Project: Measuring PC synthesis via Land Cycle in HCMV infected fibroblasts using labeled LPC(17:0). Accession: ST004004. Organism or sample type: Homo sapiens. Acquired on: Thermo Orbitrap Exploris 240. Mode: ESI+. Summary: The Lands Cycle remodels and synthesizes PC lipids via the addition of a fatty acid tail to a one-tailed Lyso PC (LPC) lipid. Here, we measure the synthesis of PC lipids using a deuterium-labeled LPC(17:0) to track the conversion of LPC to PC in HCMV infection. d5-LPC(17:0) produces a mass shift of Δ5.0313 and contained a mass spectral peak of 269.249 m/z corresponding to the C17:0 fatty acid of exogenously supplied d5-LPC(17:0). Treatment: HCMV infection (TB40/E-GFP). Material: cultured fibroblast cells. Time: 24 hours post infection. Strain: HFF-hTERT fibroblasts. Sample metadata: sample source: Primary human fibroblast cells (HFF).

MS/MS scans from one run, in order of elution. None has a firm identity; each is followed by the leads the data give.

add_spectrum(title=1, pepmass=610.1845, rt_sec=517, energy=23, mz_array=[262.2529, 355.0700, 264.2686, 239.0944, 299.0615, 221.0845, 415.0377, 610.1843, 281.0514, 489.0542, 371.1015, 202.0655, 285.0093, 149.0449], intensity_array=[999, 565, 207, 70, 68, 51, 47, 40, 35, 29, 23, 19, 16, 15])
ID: Likely siloxane background ion.

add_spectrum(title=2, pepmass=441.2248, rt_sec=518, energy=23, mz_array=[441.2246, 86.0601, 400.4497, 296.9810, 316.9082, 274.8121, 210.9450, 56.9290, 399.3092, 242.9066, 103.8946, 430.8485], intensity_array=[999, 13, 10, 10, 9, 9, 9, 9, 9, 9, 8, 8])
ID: Tentative composition C24H34NaO6+. Another ion of the same compound would help confirm this.

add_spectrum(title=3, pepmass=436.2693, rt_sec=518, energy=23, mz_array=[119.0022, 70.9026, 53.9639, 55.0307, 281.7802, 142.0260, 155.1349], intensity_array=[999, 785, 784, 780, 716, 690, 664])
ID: Tentative composition C24H38NO6+. This scan alone may not settle the call. Some main peaks are unassigned, so the spectrum may be mixed.

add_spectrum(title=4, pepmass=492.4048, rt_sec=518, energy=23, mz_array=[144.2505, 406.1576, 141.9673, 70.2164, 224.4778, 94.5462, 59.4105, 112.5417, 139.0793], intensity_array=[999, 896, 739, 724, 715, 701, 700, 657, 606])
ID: Tentative composition C30H54NO4+. This scan alone may not settle the call. Some main peaks are unassigned, so the spectrum may be mixed.

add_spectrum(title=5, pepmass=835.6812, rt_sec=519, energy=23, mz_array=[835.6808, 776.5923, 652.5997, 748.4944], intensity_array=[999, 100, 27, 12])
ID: Tentative composition C48H93NNaO8+. The selected precursor is its M+1 isotope peak.

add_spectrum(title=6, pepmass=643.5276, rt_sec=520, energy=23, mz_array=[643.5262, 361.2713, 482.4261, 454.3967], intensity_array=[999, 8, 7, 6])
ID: Tentative composition C39H72NaO5+. Another ion of the same compound would help confirm this.

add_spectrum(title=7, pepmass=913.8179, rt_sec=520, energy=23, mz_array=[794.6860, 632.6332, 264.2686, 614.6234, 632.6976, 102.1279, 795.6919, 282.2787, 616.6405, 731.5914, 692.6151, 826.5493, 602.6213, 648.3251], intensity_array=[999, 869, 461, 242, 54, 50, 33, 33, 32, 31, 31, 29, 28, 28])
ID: Tentative composition C54H109N2O8+.
Peaks:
632.6332: C42H82NO2+
264.2686: C18H34N+
102.1279: C6H16N+

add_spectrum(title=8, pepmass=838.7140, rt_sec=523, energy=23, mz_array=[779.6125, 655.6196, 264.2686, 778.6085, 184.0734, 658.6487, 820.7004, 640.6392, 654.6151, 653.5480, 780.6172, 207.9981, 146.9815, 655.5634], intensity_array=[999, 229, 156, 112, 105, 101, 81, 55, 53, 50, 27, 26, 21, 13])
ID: The ion is C50H96NO8+. This scan alone may not settle the call. The spectrum may be mixed.

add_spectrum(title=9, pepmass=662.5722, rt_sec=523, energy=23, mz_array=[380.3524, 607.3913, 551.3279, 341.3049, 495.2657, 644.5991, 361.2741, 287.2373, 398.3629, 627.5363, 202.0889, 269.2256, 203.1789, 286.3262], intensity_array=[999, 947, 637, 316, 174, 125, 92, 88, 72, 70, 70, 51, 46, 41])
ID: The ion is C41H76NO5+. Some main peaks are unassigned, so the spectrum may be mixed.

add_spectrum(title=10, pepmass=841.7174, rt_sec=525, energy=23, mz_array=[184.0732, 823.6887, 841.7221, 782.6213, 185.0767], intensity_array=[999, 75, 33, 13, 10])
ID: Lipid SM 44:2;O2 (C49H97N2O6P, [M+H]+); chains and positions are not fixed. This scan alone may not settle the call.
Peaks:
841.7221: precursor
184.0732: C5H15NO4P+

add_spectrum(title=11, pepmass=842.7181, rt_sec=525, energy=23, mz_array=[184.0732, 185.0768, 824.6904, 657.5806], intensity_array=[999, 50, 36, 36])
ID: Lipid SM 44:2;O2 (C49H97N2O6P, [M+H]+); chains and positions are not fixed. The selected precursor is its M+1 isotope peak. The spectrum may be mixed.

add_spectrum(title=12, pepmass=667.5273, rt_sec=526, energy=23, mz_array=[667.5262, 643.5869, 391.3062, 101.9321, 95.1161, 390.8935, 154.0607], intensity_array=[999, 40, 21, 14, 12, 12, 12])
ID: The ion is C41H72NaO5+. Another ion of the same compound would help confirm this.

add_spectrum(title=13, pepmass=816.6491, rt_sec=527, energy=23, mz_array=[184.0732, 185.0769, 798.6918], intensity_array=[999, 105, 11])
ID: C46H91NO8P+; most likely C46H90NO8P as [M+H]+. No structure assigned. This scan alone may not settle the call. The spectrum may be mixed.
Peaks:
184.0732: C5H15NO4P+

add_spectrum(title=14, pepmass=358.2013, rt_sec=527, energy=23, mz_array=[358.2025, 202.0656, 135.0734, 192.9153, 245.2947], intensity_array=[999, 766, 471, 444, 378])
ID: Tentative composition C21H28NO4+. This scan alone may not settle the call.

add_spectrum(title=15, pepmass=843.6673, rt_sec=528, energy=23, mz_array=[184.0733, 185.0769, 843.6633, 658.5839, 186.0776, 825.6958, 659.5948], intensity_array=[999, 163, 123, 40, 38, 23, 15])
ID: Lipid PC 40:2 (C48H92NO8P, [M+H]+); chains and positions are not fixed. The selected precursor is its M+1 isotope peak.

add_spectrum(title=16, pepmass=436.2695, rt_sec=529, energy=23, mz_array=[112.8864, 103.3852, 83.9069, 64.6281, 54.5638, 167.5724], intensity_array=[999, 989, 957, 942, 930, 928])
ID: Tentative composition C24H38NO6+. This scan alone may not settle the call. Some main peaks are unassigned, so the spectrum may be mixed.

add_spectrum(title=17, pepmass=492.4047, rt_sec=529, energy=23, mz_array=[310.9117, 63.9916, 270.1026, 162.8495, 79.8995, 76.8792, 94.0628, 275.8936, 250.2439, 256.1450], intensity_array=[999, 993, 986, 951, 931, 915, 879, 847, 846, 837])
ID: Tentative composition C30H54NO4+. This scan alone may not settle the call. Some main peaks are unassigned, so the spectrum may be mixed.

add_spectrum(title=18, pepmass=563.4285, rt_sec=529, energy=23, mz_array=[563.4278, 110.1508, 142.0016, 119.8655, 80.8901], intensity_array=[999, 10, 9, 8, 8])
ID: Tentative composition C32H60NaO6+. This scan alone may not settle the call.

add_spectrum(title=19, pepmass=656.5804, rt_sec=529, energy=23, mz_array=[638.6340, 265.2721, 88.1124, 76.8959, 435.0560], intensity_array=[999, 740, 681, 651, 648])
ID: Tentative composition C39H78NO6+. This scan alone may not settle the call.

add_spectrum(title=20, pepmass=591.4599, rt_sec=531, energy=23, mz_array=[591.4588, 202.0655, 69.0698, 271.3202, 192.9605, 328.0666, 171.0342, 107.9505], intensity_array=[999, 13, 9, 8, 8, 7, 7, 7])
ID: Tentative composition C34H64NaO6+. This scan alone may not settle the call.

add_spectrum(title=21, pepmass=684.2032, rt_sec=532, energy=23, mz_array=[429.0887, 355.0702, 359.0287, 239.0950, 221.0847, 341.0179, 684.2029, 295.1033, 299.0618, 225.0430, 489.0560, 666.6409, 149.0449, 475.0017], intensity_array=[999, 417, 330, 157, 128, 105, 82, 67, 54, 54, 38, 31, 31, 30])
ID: Likely siloxane background ion.

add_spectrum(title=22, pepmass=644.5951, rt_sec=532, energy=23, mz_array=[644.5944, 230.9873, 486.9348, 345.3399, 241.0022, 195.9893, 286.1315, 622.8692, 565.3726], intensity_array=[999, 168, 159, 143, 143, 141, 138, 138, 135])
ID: The ion is C40H79NNaO3+. Another ion of the same compound would help confirm this.

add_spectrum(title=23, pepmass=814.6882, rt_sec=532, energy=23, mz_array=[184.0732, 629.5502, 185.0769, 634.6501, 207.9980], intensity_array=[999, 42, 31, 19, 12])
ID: Lipid SM 42:2;O2 (C47H93N2O6P, [M+H]+); chains and positions are not fixed. The selected precursor is its M+1 isotope peak. The spectrum may be mixed.

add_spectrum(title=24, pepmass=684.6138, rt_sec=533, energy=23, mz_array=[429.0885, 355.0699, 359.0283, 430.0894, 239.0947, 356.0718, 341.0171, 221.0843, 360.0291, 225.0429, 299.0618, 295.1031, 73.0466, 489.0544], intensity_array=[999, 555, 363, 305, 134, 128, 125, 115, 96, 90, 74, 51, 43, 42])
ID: Likely siloxane background ion. The spectrum may be mixed.

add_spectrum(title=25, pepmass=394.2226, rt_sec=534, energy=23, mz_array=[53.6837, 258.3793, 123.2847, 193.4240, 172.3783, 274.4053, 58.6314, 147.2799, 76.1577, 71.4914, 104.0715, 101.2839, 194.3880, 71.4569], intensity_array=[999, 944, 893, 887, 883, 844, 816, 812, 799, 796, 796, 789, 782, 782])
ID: Tentative composition C21H32NO6+. Another ion of the same compound would help confirm this. Some main peaks are unassigned, so the spectrum may be mixed.

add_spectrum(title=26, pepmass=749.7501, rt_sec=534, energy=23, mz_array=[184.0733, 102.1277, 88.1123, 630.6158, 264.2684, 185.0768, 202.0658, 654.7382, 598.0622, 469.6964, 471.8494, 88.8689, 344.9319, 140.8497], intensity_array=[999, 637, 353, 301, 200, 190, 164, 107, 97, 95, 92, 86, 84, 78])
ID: No confident formula. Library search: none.

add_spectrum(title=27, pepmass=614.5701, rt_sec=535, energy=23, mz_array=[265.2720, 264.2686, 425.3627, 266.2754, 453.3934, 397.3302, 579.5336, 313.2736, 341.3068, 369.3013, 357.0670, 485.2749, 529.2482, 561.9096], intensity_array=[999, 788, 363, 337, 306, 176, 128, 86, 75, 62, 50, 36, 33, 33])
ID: Tentative composition C37H76NO5+. Some main peaks are unassigned, so the spectrum may be mixed. The spectrum may be mixed.

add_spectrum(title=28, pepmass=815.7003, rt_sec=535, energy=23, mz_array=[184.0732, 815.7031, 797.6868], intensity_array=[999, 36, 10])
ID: C47H96N2O6P+; most likely C47H95N2O6P as [M+H]+. No structure assigned. Likely class: Sphingolipids.
Peaks:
815.7031: precursor
184.0732: C5H15NO4P+

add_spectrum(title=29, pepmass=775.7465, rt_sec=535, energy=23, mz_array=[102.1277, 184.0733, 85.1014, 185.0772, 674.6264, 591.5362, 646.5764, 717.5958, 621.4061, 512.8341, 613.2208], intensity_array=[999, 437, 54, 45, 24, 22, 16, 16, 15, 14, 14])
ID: No confident formula. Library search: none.
